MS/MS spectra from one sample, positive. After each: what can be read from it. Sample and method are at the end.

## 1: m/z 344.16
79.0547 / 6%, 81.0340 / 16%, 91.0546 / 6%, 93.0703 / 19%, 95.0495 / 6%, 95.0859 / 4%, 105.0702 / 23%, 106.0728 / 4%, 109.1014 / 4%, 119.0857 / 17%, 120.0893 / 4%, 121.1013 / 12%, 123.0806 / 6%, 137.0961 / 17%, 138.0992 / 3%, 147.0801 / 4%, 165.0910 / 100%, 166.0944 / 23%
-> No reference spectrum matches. No confident formula. Small ions: 137.0961 C9H13O+, 123.0806 C8H11O+, 119.0857 C9H11+, 105.0702 C8H9+, 95.0495 C6H7O+, 93.0703 C7H9+, 91.0546 C7H7+, 81.0340 C5H5O+, 79.0547 C6H7+. Eluted at 5.7 min.

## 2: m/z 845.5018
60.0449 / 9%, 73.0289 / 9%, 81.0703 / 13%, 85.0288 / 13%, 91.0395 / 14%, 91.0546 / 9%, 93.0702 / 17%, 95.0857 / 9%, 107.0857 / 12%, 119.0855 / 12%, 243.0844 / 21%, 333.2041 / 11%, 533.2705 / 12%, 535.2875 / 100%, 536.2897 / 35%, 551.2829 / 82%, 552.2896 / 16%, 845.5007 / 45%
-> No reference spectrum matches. No confident formula. Small ions: 119.0855 C9H11+, 107.0857 C8H11+, 95.0857 C7H11+, 93.0702 C7H9+, 91.0546 C7H7+, 91.0395 C3H7O3+, 85.0288 C4H5O2+, 81.0703 C6H9+, 73.0289 C3H5O2+, 60.0449 C2H6NO+. Eluted at 5.8 min.

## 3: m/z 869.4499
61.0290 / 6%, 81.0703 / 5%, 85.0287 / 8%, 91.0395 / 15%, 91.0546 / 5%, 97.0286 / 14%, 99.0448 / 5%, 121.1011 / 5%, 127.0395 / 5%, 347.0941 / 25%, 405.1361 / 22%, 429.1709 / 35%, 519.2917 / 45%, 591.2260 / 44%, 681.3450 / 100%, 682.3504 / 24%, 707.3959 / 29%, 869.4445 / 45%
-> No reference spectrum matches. No confident formula. Small ions: 127.0395 C6H7O3+, 97.0286 C5H5O2+, 91.0395 C3H7O3+, 85.0287 C4H5O2+, 81.0703 C6H9+, 61.0290 C2H5O2+. Eluted at 5.8 min.

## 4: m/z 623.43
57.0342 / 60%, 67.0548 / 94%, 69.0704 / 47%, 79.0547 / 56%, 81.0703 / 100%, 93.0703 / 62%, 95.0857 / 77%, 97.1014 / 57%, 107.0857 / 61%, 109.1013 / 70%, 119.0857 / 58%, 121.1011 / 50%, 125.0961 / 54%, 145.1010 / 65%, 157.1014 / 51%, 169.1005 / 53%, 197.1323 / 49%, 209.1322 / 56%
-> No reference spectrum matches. No confident formula. Small ions: 157.1014 C12H13+, 145.1010 C11H13+, 125.0961 C8H13O+, 119.0857 C9H11+, 109.1013 C8H13+, 107.0857 C8H11+, 97.1014 C7H13+, 95.0857 C7H11+, 93.0703 C7H9+, 81.0703 C6H9+, 79.0547 C6H7+, 69.0704 C5H9+, 67.0548 C5H7+. Eluted at 5.8 min.

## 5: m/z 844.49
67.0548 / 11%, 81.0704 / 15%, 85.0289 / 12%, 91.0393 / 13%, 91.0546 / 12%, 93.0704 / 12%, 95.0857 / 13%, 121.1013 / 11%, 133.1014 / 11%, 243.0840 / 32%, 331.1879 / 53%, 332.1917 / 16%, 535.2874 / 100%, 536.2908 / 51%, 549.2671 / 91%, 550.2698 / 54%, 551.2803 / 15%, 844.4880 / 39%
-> Ion C45H72NaO13+, likely [M+Na]+ of C45H72O13; structure open. What was isolated is the M+1 isotope of that ion. (p = 0.85). Eluted at 5.9 min.

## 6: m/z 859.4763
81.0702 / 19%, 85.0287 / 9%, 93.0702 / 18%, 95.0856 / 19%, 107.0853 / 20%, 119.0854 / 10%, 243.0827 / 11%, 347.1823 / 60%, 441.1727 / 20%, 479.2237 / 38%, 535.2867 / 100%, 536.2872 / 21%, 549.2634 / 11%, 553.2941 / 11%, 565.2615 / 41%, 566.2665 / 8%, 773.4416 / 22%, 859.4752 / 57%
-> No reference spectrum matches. No confident formula. Small ions: 119.0854 C9H11+, 107.0853 C8H11+, 95.0856 C7H11+, 93.0702 C7H9+, 85.0287 C4H5O2+, 81.0702 C6H9+. Eluted at 5.9 min.

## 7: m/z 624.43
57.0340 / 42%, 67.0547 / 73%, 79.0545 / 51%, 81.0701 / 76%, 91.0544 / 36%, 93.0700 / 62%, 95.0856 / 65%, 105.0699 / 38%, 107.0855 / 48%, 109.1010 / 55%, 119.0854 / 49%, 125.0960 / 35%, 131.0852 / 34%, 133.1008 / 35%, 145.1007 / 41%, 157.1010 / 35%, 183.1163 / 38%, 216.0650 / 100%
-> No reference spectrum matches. No confident formula. Small ions: 157.1010 C12H13+, 131.0852 C10H11+, 125.0960 C8H13O+, 119.0854 C9H11+, 109.1010 C8H13+, 107.0855 C8H11+, 105.0699 C8H9+, 95.0856 C7H11+, 93.0700 C7H9+, 91.0544 C7H7+, 81.0701 C6H9+, 79.0545 C6H7+, 67.0547 C5H7+, 57.0340 C3H5O+. Commonly read as 91.0544 (benzyl or tropylium), though other structures fit. Eluted at 5.9 min.

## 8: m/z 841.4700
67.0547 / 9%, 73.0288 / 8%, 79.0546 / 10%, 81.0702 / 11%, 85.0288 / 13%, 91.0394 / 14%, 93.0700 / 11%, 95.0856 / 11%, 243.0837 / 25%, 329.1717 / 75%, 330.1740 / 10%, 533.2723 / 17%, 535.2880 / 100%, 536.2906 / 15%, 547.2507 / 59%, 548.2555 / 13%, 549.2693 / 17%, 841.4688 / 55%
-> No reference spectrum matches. No confident formula. Small ions: 95.0856 C7H11+, 93.0700 C7H9+, 91.0394 C3H7O3+, 85.0288 C4H5O2+, 81.0702 C6H9+, 79.0546 C6H7+, 73.0288 C3H5O2+, 67.0547 C5H7+. Eluted at 6.0 min.

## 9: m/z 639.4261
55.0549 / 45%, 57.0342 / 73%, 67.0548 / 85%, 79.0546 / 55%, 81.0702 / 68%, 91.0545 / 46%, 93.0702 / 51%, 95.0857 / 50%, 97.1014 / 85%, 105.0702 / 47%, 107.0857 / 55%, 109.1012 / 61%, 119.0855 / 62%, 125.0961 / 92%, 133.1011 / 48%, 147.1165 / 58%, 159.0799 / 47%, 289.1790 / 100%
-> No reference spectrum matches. No confident formula. Small ions: 133.1011 C10H13+, 125.0961 C8H13O+, 119.0855 C9H11+, 109.1012 C8H13+, 107.0857 C8H11+, 105.0702 C8H9+, 97.1014 C7H13+, 95.0857 C7H11+, 93.0702 C7H9+, 91.0545 C7H7+, 81.0702 C6H9+, 79.0546 C6H7+, 67.0548 C5H7+. Commonly read as 91.0545 (benzyl or tropylium), though other structures fit. Eluted at 6.1 min.

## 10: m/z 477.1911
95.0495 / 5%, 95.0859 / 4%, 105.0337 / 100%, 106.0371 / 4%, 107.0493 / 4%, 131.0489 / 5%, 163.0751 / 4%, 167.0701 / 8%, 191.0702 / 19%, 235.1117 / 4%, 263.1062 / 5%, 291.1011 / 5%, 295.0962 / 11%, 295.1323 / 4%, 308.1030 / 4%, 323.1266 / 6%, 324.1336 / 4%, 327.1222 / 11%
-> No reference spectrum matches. No confident formula. Eluted at 6.2 min.

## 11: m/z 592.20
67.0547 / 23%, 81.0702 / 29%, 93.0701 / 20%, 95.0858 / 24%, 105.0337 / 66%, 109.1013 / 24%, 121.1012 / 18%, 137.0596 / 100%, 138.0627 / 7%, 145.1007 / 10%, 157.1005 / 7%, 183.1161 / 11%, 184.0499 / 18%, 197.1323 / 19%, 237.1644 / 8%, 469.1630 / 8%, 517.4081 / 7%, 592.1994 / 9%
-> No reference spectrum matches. No confident formula. Small ions: 109.1013 C8H13+, 95.0858 C7H11+, 93.0701 C7H9+, 81.0702 C6H9+, 67.0547 C5H7+. Eluted at 6.2 min.

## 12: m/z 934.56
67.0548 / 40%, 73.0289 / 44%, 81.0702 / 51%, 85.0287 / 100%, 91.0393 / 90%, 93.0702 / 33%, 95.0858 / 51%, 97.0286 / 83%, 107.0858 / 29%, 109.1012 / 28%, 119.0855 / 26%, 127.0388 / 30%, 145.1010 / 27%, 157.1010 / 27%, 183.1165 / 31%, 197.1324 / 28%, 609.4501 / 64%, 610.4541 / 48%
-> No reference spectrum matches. No confident formula. Small ions: 157.1010 C12H13+, 145.1010 C11H13+, 127.0388 C6H7O3+, 119.0855 C9H11+, 109.1012 C8H13+, 107.0858 C8H11+, 97.0286 C5H5O2+, 95.0858 C7H11+, 93.0702 C7H9+, 91.0393 C3H7O3+, 85.0287 C4H5O2+, 81.0702 C6H9+, 73.0289 C3H5O2+, 67.0548 C5H7+. Eluted at 6.3 min.

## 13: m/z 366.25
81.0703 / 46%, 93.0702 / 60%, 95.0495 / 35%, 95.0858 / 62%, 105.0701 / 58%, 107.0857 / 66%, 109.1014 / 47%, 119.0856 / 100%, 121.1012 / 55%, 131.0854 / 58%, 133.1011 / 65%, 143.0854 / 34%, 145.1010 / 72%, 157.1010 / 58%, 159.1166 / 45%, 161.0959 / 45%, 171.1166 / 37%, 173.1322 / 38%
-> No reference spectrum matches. No confident formula. Small ions: 173.1322 C13H17+, 171.1166 C13H15+, 161.0959 C11H13O+, 159.1166 C12H15+, 157.1010 C12H13+, 145.1010 C11H13+, 143.0854 C11H11+, 133.1011 C10H13+, 131.0854 C10H11+, 119.0856 C9H11+, 109.1014 C8H13+, 107.0857 C8H11+, 105.0701 C8H9+, 95.0858 C7H11+, 95.0495 C6H7O+, 93.0702 C7H9+, 81.0703 C6H9+. Eluted at 6.4 min.

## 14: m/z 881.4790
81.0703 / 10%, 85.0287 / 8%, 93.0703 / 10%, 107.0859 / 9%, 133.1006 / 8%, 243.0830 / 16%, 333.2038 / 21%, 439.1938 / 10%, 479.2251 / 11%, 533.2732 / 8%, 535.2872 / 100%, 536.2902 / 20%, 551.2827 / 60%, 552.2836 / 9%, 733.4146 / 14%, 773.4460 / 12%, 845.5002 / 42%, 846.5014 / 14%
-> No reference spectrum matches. No confident formula. Small ions: 107.0859 C8H11+, 93.0703 C7H9+, 85.0287 C4H5O2+, 81.0703 C6H9+. Eluted at 6.4 min.

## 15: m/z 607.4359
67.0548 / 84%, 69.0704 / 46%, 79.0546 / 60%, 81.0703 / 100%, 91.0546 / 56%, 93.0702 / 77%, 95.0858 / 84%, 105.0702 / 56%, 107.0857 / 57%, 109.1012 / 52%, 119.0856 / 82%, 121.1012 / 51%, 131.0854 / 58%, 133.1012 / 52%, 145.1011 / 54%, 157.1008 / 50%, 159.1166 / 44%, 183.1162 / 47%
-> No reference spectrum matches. No confident formula. Small ions: 159.1166 C12H15+, 145.1011 C11H13+, 133.1012 C10H13+, 131.0854 C10H11+, 119.0856 C9H11+, 109.1012 C8H13+, 107.0857 C8H11+, 105.0702 C8H9+, 95.0858 C7H11+, 93.0702 C7H9+, 91.0546 C7H7+, 81.0703 C6H9+, 79.0546 C6H7+, 69.0704 C5H9+. Commonly read as 91.0546 (benzyl or tropylium), though other structures fit. Eluted at 6.4 min.

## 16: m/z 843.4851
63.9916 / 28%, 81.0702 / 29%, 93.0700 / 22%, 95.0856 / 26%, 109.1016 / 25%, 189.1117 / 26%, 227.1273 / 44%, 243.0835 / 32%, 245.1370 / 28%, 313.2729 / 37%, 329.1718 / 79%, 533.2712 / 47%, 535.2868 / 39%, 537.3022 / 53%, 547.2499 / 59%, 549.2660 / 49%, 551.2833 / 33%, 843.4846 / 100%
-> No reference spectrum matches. No confident formula. Small ions: 109.1016 C8H13+, 95.0856 C7H11+, 93.0700 C7H9+, 81.0702 C6H9+. Eluted at 6.5 min.

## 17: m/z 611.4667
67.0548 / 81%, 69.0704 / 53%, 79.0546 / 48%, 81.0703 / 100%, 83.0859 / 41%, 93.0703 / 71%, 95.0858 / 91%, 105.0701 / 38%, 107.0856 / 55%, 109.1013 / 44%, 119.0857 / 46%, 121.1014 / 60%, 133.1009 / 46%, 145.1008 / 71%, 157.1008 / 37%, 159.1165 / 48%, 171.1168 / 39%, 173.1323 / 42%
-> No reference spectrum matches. No confident formula. Small ions: 173.1323 C13H17+, 171.1168 C13H15+, 159.1165 C12H15+, 133.1009 C10H13+, 119.0857 C9H11+, 109.1013 C8H13+, 107.0856 C8H11+, 105.0701 C8H9+, 95.0858 C7H11+, 93.0703 C7H9+, 83.0859 C6H11+, 81.0703 C6H9+, 79.0546 C6H7+, 69.0704 C5H9+. Eluted at 6.5 min.

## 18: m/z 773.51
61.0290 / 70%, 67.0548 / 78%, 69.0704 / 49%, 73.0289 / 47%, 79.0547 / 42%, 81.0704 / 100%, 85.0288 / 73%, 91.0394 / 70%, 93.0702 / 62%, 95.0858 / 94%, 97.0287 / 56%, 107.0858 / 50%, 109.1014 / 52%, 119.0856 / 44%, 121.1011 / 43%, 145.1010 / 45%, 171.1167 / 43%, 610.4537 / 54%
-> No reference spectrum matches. No confident formula. Small ions: 171.1167 C13H15+, 145.1010 C11H13+, 119.0856 C9H11+, 109.1014 C8H13+, 107.0858 C8H11+, 97.0287 C5H5O2+, 95.0858 C7H11+, 93.0702 C7H9+, 91.0394 C3H7O3+, 85.0288 C4H5O2+, 81.0704 C6H9+, 79.0547 C6H7+, 73.0289 C3H5O2+, 69.0704 C5H9+, 67.0548 C5H7+. Eluted at 6.7 min.

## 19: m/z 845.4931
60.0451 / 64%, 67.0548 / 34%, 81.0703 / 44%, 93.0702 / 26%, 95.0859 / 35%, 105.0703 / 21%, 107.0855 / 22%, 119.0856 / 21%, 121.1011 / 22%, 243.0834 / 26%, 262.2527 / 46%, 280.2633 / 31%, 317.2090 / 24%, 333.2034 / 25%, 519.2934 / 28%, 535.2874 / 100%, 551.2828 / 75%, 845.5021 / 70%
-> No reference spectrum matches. No confident formula. Small ions: 119.0856 C9H11+, 107.0855 C8H11+, 105.0703 C8H9+, 95.0859 C7H11+, 93.0702 C7H9+, 81.0703 C6H9+, 67.0548 C5H7+. Eluted at 6.7 min.

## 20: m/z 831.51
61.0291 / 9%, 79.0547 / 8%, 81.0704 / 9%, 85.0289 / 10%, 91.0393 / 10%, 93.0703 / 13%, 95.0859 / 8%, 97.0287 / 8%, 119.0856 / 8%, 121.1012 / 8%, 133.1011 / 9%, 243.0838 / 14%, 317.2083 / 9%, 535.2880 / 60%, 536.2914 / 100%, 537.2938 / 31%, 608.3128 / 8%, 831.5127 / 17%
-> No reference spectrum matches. No confident formula. Small ions: 133.1011 C10H13+, 119.0856 C9H11+, 97.0287 C5H5O2+, 95.0859 C7H11+, 93.0703 C7H9+, 91.0393 C3H7O3+, 85.0289 C4H5O2+, 81.0704 C6H9+, 79.0547 C6H7+. Eluted at 6.8 min.

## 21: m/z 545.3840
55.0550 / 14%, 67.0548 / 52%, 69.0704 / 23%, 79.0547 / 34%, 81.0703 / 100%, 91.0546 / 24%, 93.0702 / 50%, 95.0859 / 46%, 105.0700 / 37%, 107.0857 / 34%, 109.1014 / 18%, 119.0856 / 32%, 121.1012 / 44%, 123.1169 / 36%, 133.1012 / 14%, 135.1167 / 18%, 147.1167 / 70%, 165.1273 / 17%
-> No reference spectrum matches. No confident formula. Small ions: 165.1273 C11H17O+, 147.1167 C11H15+, 135.1167 C10H15+, 133.1012 C10H13+, 123.1169 C9H15+, 119.0856 C9H11+, 109.1014 C8H13+, 107.0857 C8H11+, 105.0700 C8H9+, 95.0859 C7H11+, 93.0702 C7H9+, 91.0546 C7H7+, 81.0703 C6H9+, 79.0547 C6H7+, 69.0704 C5H9+, 67.0548 C5H7+. Commonly read as 91.0546 (benzyl or tropylium), though other structures fit. Eluted at 6.8 min.

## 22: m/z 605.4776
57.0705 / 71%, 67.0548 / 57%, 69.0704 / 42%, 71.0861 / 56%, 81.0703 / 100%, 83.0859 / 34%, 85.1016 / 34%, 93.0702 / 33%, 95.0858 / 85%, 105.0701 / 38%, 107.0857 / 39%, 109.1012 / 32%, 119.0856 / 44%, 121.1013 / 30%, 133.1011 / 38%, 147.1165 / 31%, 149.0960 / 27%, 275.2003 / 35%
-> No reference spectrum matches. No confident formula. Small ions: 149.0960 C10H13O+, 133.1011 C10H13+, 119.0856 C9H11+, 109.1012 C8H13+, 107.0857 C8H11+, 105.0701 C8H9+, 95.0858 C7H11+, 93.0702 C7H9+, 85.1016 C6H13+, 83.0859 C6H11+, 81.0703 C6H9+, 71.0861 C5H11+, 69.0704 C5H9+, 67.0548 C5H7+. Eluted at 6.9 min.

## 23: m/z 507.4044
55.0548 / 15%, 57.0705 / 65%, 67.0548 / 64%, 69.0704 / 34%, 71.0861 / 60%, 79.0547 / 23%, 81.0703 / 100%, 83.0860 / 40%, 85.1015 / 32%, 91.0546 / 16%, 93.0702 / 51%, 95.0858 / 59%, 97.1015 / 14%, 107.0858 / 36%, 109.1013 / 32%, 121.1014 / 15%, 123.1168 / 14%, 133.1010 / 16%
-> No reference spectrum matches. No confident formula. Small ions: 133.1010 C10H13+, 123.1168 C9H15+, 109.1013 C8H13+, 107.0858 C8H11+, 97.1015 C7H13+, 95.0858 C7H11+, 93.0702 C7H9+, 91.0546 C7H7+, 85.1015 C6H13+, 83.0860 C6H11+, 81.0703 C6H9+, 79.0547 C6H7+, 71.0861 C5H11+, 69.0704 C5H9+, 67.0548 C5H7+. Commonly read as 91.0546 (benzyl or tropylium), though other structures fit. Eluted at 6.9 min.

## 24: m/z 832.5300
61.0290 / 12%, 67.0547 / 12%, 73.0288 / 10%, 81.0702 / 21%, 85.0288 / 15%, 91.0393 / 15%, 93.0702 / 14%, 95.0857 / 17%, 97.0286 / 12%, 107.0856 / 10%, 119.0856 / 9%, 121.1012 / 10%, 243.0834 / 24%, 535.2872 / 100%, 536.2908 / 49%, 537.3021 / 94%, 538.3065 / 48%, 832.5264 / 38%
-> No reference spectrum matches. No confident formula. Small ions: 119.0856 C9H11+, 107.0856 C8H11+, 97.0286 C5H5O2+, 95.0857 C7H11+, 93.0702 C7H9+, 91.0393 C3H7O3+, 85.0288 C4H5O2+, 81.0702 C6H9+, 73.0288 C3H5O2+, 67.0547 C5H7+. Eluted at 7.0 min.

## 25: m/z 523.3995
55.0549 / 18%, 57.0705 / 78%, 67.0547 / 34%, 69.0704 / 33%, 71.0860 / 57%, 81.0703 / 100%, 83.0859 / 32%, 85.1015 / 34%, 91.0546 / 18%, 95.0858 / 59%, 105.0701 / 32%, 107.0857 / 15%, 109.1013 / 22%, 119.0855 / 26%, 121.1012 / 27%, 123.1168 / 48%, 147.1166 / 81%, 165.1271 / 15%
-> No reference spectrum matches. No confident formula. Small ions: 147.1166 C11H15+, 123.1168 C9H15+, 119.0855 C9H11+, 109.1013 C8H13+, 107.0857 C8H11+, 105.0701 C8H9+, 95.0858 C7H11+, 91.0546 C7H7+, 85.1015 C6H13+, 83.0859 C6H11+, 81.0703 C6H9+, 71.0860 C5H11+, 69.0704 C5H9+, 67.0547 C5H7+. Commonly read as 91.0546 (benzyl or tropylium), though other structures fit. Eluted at 7.1 min.

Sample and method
Sample origin: Euphorbiaceae
Mass spectrometer: Q-Exactive Plus
Preparation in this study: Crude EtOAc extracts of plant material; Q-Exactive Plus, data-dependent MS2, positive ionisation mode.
This injection: material: plant crude extract; extract: ethyl acetate; method: Q-Exactive Plus, ddMS2, positive mode; setting: New Caledonia
Dataset: New Caledonian Euphorbiaceae part1
Tags: euphorbiaceae, new-caledonia
Accession: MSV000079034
